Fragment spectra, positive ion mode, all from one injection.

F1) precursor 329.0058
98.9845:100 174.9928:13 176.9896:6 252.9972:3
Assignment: Best ion formula, uncertain: C9H19Cl3O4P+. Class: Organic phosphoric acids and derivatives. The selected precursor is its M+2 isotope peak. Estimated probability 0.85. tR 13.0 min. Collision energy 40.

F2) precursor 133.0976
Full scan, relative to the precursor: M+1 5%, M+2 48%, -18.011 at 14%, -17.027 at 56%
58.1217:26 67.4652:24 69.2913:25 70.0654:100[C4H8N+ (loss of CH5NO2)] 70.8439:29 116.0706:49[C5H10NO2+ (loss of NH3)] 118.5902:31
Assignment: Likely Ornithine, NCCCC(N)C(=O)O (C5H12N2O2, [M+H]+). Class: Carboxylic acids and derivatives. Estimated probability 0.83. tR 13.0 min. Collision energy 40.
Structure candidates for C5H12N2O2 [M+H]+, most likely first: Ornithine, NCCCC(N)C(=O)O: 83%; other: 17%

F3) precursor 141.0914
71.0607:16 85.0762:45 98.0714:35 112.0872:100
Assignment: C8H13O2+; most likely C8H12O2 as [M+H]+. No structure assigned. The spectrum may be mixed. tR 13.0 min. Collision energy 40.

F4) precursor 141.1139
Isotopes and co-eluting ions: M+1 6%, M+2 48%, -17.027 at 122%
53.0332:12 66.9800:14 85.0762:47[C4H9N2+ (loss of C2H4N2)] 98.0718:22[C4H8N3+ (loss of C2H5N)] 112.0872:100[C5H10N3+ (loss of CH3N)] 141.1140:91[C6H13N4+ (precursor)]
Assignment: Tentatively Methenamine, C1N2CN3CN1CN(C2)C3 or a related isomer (C6H12N4, [M+H]+). Estimated probability 0.62. tR 13.0 min. Collision energy 40.
Structure candidates for C6H12N4 [M+H]+, most likely first: Methenamine, C1N2CN3CN1CN(C2)C3: 48%; 1,3,5,7-tetrazatricyclo[5.1.1.13,5]decane, C1N2CN1CN1CN(C1)C2: 29%; 1,3,5-triazatricyclo[3.3.1.03,7]nonan-7-amine, NC12CN3CN(CN1C3)C2: 4%; other: 19%

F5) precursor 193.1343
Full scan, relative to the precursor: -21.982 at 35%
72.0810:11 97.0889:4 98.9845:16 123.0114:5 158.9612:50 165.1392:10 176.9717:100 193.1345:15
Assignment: Losses from the precursor: CO to 165.1392. By mass alone: 165.1392 C10H17N2+, 72.0810 C4H10N+. tR 13.0 min. Collision energy 40.

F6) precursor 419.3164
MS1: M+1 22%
57.0703:27[C4H9+] 71.0858:100[C5H11+] 85.1014:41[C6H13+] 149.0246:82[C8H5O3+] 149.0359:17 158.0716:17 220.9355:30 327.1324:19 370.1401:20
Assignment: C26H43O4+; most likely C26H42O4 as [M+H]+. No structure assigned. The call may need more than this one scan. Estimated probability 0.71. tR 13.0 min. Collision energy 40.

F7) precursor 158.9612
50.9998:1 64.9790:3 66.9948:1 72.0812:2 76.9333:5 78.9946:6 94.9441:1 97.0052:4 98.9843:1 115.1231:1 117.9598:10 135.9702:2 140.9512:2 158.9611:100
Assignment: Ion formula CH5O5P2+; adduct and structure open. Another ion of the same compound would help confirm this. tR 13.0 min. Collision energy 40.

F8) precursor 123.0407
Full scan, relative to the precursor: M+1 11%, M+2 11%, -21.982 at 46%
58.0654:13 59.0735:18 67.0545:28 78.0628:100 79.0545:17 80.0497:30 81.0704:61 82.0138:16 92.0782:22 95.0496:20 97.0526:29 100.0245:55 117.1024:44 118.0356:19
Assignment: Probably not a sample metabolite as such: magnesium adduct ion, MgC4H7N2O+. This scan alone may not settle the call. Estimated probability 0.74. tR 13.0 min. Collision energy 40.

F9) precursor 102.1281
56.0496:3 58.0655:9[C3H8N+ (loss of C3H8)] 60.0812:4[C3H10N+ (loss of C3H6)] 74.0602:11 74.0967:16[C4H12N+ (loss of C2H4)] 81.0239:3 84.0444:3 102.1280:100[C6H16N+ (precursor)]
Assignment: C6H16N+; most likely C6H15N as [M+H]+. No structure assigned. Estimated probability 0.83. The spectrum may be mixed. tR 13.0 min. Collision energy 40.
Structure candidates for C6H15N [M+H]+, most likely first: Triethylamine, CCN(CC)CC: 41%; other: 59%

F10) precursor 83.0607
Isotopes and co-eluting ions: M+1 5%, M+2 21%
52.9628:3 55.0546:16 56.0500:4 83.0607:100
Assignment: C4H7N2+; most likely C4H6N2 as [M+H]+. No structure assigned. tR 13.0 min. Collision energy 40.

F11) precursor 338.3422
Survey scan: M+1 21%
55.0547:12[C4H7+] 57.0703:27[C4H9+] 69.0700:28[C5H9+] 71.0858:21[C5H11+] 81.0703:16[C6H9+] 83.0859:40[C6H11+] 95.0859:21[C7H11+] 97.1015:25[C7H13+] 111.1177:12[C8H15+] 135.1172:15[C10H15+] 303.3054:18[C22H39+ (loss of H2O + NH3)] 314.9294:13 321.3150:24[C22H41O+ (loss of NH3)] 338.3427:100[C22H44NO+ (precursor)]
Assignment: Likely the lipid FA 22:1 amide (C22H43NO, [M+H]+). Estimated probability 0.83. tR 13.0 min. Collision energy 40.

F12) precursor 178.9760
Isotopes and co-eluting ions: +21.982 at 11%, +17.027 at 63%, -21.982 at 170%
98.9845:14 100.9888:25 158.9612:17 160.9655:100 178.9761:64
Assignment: Likely inorganic or metal-containing ion. Estimated probability 0.80. tR 13.1 min. Collision energy 40.

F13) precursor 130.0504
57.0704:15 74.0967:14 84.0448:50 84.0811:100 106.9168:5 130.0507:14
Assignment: Ion formula C5H8NO3+; adduct and structure open. The spectrum may be mixed. tR 13.1 min. Collision energy 40.

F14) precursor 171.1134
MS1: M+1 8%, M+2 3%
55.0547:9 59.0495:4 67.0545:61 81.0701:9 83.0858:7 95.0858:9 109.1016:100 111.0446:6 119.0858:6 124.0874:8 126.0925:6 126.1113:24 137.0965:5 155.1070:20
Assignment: Ion formula C8H15N2O2+; adduct and structure open. tR 13.1 min. Collision energy 40.

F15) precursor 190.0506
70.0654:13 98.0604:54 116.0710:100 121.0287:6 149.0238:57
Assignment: Best ion formula, uncertain: C10H8NO3+. The spectrum may be mixed. tR 13.1 min. Collision energy 40.

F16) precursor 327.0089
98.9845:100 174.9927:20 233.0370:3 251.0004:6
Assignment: Best ion formula, uncertain: C9H19Cl3O4P+. Estimated probability 0.88. tR 13.1 min. Collision energy 40.
Structure candidates for C9H18Cl3O4P [M+H]+, most likely first: Tris(1-chloro-2-propyl)phosphate, CC(CCl)OP(=O)(OC(C)CCl)OC(C)CCl: 30%; Tris(2-chloropropyl) phosphate, CC(Cl)COP(=O)(OCC(C)Cl)OCC(C)Cl: 4%; other: 66%

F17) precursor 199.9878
158.9611:100[CH5O5P2+ (loss of C2H3N)] 176.9718:16
Assignment: Best ion formula, uncertain: C3H8NO5P2+. Estimated probability 0.51. tR 13.1 min. Collision energy 40.

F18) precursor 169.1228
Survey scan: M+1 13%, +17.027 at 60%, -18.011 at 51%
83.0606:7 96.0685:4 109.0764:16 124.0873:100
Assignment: C10H17O2+; most likely C10H16O2 as [M+H]+. No structure assigned. tR 13.1 min. Collision energy 40.

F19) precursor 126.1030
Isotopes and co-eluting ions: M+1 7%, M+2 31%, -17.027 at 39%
108.0446:29 109.0762:100[C6H9N2+ (loss of NH3)] 126.1026:45[C6H12N3+ (precursor)]
Assignment: C6H12N3+; most likely C6H11N3 as [M+H]+. No structure assigned. Estimated probability 0.79. tR 13.1 min. Collision energy 40.
Structure candidates for C6H11N3 [M+H]+, most likely first: 1-Methylhistamine, Cn1cnc(CCN)c1: 13%; 4-Methylhistamine, Cc1[nH]cnc1CCN: 9%; other: 78%

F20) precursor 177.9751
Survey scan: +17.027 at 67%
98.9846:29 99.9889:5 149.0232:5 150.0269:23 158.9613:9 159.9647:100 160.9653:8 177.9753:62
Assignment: Ion formula CH7O6P2+; adduct and structure open. The selected precursor is its M+1 isotope peak. tR 13.1 min. Collision energy 40.

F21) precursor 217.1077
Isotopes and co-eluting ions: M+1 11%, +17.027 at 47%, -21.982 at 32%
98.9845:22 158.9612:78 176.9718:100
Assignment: Ion formula C10H17O5+; adduct and structure open. Another ion of the same compound would help confirm this. Much of the strong signal is not assigned to this ion. tR 13.1 min. Collision energy 40.

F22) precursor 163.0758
55.0548:4[C4H7+ (loss of C6H4O2)] 57.0703:11 77.0388:4[C6H5+ (loss of C4H6O2)] 80.9316:5 84.0814:5 89.0599:10 101.0971:4 105.0339:100[C7H5O+ (loss of C3H6O)] 117.0699:4 121.9582:13 133.0292:4 135.0447:4 145.0661:9[C10H9O+ (loss of H2O)] 163.0755:35[C10H11O2+ (precursor)]
Assignment: C10H11O2+; most likely C10H10O2 as [M+H]+. No structure assigned. Estimated probability 0.86. The spectrum may be mixed. tR 13.1 min. Collision energy 40.
Structure candidates for C10H10O2 [M+H]+, most likely first: Benzoylacetone, CC(=O)CC(=O)c1ccccc1: 30%; Allyl benzoate, C=CCOC(=O)c1ccccc1: 17%; 1-cyclopenta-2,4-dien-1-ylidene-5-hydroxypent-3-en-2-one, O=C(C=CCO)C=C1C=CC=C1: 13%; other: 40%

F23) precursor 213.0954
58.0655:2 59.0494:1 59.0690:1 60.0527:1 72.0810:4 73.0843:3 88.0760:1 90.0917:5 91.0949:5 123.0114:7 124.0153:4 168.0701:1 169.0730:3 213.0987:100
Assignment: By mass alone: 90.0917 C4H12NO+, 88.0760 C4H10NO+, 59.0494 C3H7O+, 58.0655 C3H8N+. The spectrum may be mixed. tR 13.1 min. Collision energy 40.

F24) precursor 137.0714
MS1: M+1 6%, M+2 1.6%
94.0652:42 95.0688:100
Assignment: Ion formula C7H9N2O+; adduct and structure open. This scan alone may not settle the call. Much of the strong signal is not assigned to this ion. tR 13.1 min. Collision energy 40.

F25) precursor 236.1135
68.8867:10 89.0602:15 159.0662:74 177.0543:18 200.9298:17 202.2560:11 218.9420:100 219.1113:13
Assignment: Ion formula C9H18NO6+; adduct and structure open. The spectrum may be mixed. tR 13.1 min. Collision energy 40.

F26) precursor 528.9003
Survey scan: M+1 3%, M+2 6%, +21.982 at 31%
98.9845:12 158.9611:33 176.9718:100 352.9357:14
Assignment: Likely inorganic or metal-containing ion. Estimated probability 0.80. tR 13.1 min. Collision energy 40.

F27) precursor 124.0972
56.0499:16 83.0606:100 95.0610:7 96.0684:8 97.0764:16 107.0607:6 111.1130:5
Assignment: No annotation. The spectrum may be mixed. tR 13.1 min. Collision energy 40.

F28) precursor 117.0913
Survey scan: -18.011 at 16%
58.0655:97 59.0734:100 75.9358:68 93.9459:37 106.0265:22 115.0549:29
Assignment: Best ion formula, uncertain: C6H13O2+. May be an in-source fragment. Much of the strong signal is not assigned to this ion. tR 13.1 min. Collision energy 40.

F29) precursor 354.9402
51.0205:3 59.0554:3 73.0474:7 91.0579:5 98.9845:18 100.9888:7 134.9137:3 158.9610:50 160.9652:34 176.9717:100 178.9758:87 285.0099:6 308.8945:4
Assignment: Likely inorganic or metal-containing ion. Estimated probability 0.80. tR 13.2 min. Collision energy 40.

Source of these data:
Acquired on: Thermo Q Exactive HF-X Orbitrap
Study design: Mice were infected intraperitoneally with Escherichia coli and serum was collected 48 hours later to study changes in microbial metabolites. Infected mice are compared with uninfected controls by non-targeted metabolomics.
Preparation in this study: Serum extracted with 10 volumes ice-cold 80% methanol with 13C6-hippuric acid internal standard; HILIC (SeQuant ZIC-pHILIC) LC-MS on Q Exactive HF-X, full MS with polarity switching; pooled QC with data-dependent MS/MS.
Run type: pooled QC
Method: positive ion data-dependent MS/MS
Run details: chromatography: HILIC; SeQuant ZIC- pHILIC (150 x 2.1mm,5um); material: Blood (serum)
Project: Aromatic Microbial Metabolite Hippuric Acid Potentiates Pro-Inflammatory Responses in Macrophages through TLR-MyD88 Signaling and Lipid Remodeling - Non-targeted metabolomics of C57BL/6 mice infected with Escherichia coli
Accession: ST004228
